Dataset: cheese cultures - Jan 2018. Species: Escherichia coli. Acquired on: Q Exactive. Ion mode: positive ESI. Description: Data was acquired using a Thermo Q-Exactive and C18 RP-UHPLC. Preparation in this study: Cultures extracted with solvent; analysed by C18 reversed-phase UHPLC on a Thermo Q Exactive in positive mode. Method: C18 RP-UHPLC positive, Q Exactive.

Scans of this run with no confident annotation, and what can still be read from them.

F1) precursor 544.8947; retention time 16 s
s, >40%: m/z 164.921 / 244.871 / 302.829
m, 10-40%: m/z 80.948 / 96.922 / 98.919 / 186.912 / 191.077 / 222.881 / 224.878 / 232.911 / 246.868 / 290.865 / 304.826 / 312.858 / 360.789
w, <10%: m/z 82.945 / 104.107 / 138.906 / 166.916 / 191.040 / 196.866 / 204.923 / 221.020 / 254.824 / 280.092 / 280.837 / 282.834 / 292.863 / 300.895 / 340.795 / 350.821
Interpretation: Likely inorganic or metal-containing ion.

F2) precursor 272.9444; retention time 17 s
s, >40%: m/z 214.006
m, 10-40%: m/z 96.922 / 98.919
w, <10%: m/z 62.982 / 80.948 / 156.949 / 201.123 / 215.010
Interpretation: Likely inorganic or metal-containing ion.

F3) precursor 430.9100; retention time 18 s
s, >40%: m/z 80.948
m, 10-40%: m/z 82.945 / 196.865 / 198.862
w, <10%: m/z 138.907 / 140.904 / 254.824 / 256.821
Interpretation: Likely inorganic or metal-containing ion.

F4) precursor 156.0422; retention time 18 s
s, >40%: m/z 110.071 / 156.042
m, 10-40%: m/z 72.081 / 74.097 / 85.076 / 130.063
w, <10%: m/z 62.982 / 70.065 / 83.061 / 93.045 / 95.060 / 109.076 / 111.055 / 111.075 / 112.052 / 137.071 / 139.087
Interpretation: By mass alone: 72.081 C4H10N+. No formula scored well. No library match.

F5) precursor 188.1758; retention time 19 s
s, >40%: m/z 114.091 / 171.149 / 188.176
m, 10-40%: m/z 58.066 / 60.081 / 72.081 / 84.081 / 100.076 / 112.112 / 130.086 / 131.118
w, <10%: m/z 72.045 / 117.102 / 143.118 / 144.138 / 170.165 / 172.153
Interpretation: Neutral losses: NH3 to 171.149. Likely N1-Acetylspermidine, CC(=O)NCCCNCCCCN (C9H21N3O, [M+H]+). Class: Carboximidic acids and derivatives.
Chance of each structure for C9H21N3O [M+H]+: 88% N1-Acetylspermidine, CC(=O)NCCCNCCCCN | 12% something else

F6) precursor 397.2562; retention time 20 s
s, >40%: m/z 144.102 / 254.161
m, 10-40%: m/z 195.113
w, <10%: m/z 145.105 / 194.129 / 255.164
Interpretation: Tentative composition C18H33N6O4+.

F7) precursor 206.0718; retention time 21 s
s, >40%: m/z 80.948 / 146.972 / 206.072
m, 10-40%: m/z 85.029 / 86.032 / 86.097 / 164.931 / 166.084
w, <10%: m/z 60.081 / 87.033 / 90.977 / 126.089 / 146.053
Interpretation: No formula scored well. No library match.

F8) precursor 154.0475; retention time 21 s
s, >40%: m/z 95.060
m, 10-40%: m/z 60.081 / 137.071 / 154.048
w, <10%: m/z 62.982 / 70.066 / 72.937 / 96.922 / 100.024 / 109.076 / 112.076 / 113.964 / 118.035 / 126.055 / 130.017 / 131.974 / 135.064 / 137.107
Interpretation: No formula scored well. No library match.
